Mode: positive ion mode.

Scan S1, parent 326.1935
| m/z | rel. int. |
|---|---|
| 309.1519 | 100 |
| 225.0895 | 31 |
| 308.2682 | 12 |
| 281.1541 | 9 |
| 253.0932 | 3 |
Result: The ion is C17H28NO5+. This scan alone may not settle the call. Much of the strong signal is not assigned to this ion. Retention time: 596 s.

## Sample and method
Source: Homo sapiens
MS platform: LTQ Orbitrap Velos
Study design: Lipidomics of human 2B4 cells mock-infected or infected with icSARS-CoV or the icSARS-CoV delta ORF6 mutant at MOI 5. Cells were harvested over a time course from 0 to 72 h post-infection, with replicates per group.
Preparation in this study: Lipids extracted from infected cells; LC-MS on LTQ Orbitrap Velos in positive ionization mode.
This injection: dose: MOI 5; method: lipidomics, positive ionization, LTQ Orbitrap Velos; time: 0 h post-infection; material: cells; treatment: icSARS-CoV delta ORF6 mutant infection; strain: 2B4
Title: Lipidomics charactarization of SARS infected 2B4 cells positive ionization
